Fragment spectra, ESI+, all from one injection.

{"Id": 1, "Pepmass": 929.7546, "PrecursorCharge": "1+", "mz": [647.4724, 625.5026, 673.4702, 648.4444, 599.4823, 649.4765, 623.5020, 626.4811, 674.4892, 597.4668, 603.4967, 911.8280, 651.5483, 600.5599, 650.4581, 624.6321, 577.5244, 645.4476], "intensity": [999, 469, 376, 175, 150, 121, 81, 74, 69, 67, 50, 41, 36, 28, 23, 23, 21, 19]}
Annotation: Composition C59H102NaO6+; not identified further. A better scan would help confirm this. Much of the strong signal is not assigned to this ion. It comes off at 27.5 min.

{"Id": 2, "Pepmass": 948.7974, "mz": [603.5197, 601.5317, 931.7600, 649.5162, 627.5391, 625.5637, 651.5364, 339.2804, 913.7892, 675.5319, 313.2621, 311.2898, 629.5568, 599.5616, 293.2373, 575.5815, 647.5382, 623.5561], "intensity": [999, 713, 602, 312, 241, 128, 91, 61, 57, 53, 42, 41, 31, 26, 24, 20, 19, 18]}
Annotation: Ion formula probably C61H106NO6+. It comes off at 27.3 min.

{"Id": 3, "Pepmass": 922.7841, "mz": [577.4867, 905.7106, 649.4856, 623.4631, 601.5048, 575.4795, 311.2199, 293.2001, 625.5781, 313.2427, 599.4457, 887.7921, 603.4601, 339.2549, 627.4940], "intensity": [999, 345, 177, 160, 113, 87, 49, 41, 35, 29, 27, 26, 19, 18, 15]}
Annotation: Ion formula probably C59H104NO6+. It comes off at 27.4 min.
Peak formulas, by exact mass: 577.4867 = C39H63NO2+•; 601.5048 = C38H67NO4+•

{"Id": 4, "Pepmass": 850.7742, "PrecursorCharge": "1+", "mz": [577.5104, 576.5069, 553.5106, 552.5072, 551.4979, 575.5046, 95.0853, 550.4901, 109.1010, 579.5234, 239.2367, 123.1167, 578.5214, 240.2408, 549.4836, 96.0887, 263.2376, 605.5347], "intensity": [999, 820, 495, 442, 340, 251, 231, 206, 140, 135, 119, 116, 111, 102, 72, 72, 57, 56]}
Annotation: Composition C53H102NO6+; not identified further. The selected precursor is its M+2 isotope peak. It comes off at 27.6 min.

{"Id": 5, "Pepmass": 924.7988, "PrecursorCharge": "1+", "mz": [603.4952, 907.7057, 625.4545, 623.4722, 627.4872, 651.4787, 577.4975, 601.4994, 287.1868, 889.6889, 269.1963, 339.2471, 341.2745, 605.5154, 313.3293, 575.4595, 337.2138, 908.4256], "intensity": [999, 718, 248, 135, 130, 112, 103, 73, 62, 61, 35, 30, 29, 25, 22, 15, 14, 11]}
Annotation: Ion formula probably C59H106NO6+. It comes off at 27.6 min.

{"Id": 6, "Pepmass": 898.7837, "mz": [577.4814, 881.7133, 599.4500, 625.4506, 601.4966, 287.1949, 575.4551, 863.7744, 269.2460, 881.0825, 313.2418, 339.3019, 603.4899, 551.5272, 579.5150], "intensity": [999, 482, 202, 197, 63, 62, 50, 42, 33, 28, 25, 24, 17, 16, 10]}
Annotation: Ion formula probably C57H104NO6+. It comes off at 27.6 min.
Peak formulas, by exact mass: 577.4814 = C36H65O5+

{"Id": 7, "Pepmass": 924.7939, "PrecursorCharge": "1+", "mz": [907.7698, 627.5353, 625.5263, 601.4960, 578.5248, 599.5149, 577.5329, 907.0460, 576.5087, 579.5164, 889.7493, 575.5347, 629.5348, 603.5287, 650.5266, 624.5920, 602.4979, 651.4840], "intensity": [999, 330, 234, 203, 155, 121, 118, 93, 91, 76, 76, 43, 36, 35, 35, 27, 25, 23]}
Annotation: Ion formula probably C59H104NO6+. The selected precursor is its M+2 isotope peak. It comes off at 27.3 min.

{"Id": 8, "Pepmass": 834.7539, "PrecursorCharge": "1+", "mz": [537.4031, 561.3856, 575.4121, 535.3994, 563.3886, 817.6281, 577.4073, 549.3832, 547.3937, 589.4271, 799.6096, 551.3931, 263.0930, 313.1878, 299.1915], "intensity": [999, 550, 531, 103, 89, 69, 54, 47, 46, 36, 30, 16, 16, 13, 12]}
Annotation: Composition C52H100NO6+; not identified further. A better scan would help confirm this. Much of the strong signal is not assigned to this ion. It comes off at 27.5 min.

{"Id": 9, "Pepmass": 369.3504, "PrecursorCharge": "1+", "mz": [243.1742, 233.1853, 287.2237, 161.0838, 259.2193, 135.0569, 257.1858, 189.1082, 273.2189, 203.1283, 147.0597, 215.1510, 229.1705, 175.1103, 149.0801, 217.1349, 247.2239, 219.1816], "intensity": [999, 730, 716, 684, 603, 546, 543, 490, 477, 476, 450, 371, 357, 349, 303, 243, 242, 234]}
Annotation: Composition C27H45+; not identified further. A better scan would help confirm this. Much of the strong signal is not assigned to this ion. It comes off at 27.5 min.

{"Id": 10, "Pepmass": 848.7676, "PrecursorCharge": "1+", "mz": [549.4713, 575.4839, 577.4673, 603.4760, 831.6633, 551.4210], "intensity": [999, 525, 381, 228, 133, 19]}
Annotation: Composition C53H102NO6+; not identified further. A better scan would help confirm this. It comes off at 27.6 min.

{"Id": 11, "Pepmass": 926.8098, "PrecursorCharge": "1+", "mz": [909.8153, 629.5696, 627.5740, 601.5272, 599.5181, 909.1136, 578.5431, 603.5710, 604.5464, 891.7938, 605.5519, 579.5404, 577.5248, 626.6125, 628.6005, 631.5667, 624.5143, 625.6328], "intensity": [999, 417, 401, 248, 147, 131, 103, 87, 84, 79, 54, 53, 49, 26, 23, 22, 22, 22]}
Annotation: Ion formula probably C59H106NO6+. The selected precursor is its M+2 isotope peak. It comes off at 27.7 min.

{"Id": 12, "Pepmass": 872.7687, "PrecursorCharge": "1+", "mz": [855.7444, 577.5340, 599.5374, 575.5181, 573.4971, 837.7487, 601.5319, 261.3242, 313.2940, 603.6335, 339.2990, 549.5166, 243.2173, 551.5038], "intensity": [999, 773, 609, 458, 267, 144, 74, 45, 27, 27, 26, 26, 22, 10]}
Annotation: Composition C55H102NO6+; not identified further. It comes off at 27.4 min.

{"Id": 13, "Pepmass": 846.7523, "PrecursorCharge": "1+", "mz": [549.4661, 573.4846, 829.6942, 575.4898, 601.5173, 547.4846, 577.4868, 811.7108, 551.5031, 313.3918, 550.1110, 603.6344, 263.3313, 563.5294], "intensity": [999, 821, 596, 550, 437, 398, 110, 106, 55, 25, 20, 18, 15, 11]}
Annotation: Composition C53H100NO6+; not identified further. A better scan would help confirm this. It comes off at 27.2 min.

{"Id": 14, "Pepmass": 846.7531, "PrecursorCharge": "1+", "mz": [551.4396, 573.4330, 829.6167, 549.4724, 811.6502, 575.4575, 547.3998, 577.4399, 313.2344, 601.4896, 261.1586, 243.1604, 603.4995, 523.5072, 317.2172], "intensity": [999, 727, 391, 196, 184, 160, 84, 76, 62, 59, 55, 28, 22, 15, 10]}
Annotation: Composition C53H100NO6+; not identified further. A better scan would help confirm this. Much of the strong signal is not assigned to this ion. It comes off at 27.4 min.

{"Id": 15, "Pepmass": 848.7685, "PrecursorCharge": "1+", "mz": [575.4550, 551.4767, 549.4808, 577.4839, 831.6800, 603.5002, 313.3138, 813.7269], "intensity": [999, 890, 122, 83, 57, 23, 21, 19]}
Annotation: Ion formula probably C53H102NO6+. Much of the strong signal is not assigned to this ion. It comes off at 27.8 min.

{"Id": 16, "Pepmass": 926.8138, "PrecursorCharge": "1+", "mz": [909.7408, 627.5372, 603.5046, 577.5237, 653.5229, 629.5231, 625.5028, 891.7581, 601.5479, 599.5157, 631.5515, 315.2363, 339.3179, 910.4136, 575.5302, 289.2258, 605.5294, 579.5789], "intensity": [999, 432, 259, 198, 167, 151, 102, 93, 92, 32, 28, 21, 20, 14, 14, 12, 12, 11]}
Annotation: Composition C59H108NO6+; not identified further. A better scan would help confirm this. Much of the strong signal is not assigned to this ion. It comes off at 27.8 min.

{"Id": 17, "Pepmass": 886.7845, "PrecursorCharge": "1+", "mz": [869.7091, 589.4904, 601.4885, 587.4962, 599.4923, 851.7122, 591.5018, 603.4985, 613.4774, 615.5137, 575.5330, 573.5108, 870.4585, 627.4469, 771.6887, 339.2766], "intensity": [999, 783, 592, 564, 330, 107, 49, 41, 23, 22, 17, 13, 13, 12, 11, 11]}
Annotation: Ion formula probably C56H104NO6+. Much of the strong signal is not assigned to this ion. It comes off at 27.4 min.

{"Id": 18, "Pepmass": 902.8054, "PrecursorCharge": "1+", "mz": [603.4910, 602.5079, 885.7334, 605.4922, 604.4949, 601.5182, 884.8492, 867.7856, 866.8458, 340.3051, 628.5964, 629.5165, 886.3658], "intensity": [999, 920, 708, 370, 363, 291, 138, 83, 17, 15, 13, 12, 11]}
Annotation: Ion formula probably C57H106NO6+. The selected precursor is its M+2 isotope peak. It comes off at 27.6 min.

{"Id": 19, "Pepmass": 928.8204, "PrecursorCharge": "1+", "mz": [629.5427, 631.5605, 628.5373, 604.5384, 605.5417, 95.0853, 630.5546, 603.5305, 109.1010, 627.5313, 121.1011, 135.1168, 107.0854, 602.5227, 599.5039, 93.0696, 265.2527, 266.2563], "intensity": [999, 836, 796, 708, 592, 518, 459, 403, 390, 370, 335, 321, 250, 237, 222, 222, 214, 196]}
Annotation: Composition C59H108NO6+; not identified further. The selected precursor is its M+2 isotope peak. It comes off at 27.8 min.

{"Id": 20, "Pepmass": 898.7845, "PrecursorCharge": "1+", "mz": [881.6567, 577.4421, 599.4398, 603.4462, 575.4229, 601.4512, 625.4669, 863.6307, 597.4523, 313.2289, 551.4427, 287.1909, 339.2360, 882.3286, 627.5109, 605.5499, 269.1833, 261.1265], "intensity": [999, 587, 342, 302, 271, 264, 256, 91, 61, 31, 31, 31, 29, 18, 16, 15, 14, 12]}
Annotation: Ion formula probably C57H104NO6+. Much of the strong signal is not assigned to this ion. It comes off at 27.5 min.

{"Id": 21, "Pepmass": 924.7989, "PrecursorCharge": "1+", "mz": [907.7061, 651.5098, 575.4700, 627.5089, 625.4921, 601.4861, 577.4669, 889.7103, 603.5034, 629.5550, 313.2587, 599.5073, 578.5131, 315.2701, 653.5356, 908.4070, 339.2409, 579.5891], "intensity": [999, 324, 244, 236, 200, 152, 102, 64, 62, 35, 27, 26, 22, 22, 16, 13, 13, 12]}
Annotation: Ion formula probably C59H106NO6+. A better scan would help confirm this. Much of the strong signal is not assigned to this ion. It comes off at 27.4 min.

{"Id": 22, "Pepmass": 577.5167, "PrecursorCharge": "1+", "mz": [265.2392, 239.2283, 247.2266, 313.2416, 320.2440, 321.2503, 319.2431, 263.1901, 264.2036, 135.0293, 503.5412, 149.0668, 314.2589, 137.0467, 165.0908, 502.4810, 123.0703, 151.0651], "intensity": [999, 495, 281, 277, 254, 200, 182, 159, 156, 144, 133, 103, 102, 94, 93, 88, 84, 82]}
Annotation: Composition C37H69O4+; not identified further. A better scan would help confirm this. Much of the strong signal is not assigned to this ion. It comes off at 27.7 min.

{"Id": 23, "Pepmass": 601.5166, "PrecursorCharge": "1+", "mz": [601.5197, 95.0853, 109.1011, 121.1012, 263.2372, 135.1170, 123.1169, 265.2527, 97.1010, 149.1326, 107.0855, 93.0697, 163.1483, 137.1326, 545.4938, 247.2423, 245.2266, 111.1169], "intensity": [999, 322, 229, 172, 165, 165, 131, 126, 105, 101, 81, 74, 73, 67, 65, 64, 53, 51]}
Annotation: Likely formula C39H70O5 ([M+H-H2O]+, ion C39H69O4+). It comes off at 27.7 min.
Peak formulas, by exact mass: 93.0697 = C7H9+; 95.0853 = C7H11+; 97.1010 = C7H13+; 107.0855 = C8H11+; 109.1011 = C8H13+; 111.1169 = C8H15+; 121.1012 = C9H13+; 123.1169 = C9H15+; 135.1170 = C10H15+; 137.1326 = C10H17+; 149.1326 = C11H17+; 163.1483 = C12H19+; 245.2266 = C18H29+; 247.2423 = C18H31+; 263.2372 = C18H31O+; 265.2527 = C18H33O+; 545.4938 = C36H65O3+ (C3H4O lost); 601.5197 = precursor

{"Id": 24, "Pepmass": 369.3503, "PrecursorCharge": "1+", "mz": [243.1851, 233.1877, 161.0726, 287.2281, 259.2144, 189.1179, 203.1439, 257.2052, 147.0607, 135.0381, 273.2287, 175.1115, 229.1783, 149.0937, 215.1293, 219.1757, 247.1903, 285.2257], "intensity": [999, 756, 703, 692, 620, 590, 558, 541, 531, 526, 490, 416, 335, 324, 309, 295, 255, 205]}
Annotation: Composition C27H45+; not identified further. A better scan would help confirm this. Much of the strong signal is not assigned to this ion. It comes off at 27.8 min.

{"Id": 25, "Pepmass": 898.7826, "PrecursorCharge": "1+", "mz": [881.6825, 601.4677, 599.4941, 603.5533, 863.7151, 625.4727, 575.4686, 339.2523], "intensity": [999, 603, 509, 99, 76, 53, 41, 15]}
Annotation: Ion formula probably C57H104NO6+. A better scan would help confirm this. It comes off at 27.3 min.

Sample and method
Source: Homo sapiens
Mass spectrometer: LTQ Velos ETD
This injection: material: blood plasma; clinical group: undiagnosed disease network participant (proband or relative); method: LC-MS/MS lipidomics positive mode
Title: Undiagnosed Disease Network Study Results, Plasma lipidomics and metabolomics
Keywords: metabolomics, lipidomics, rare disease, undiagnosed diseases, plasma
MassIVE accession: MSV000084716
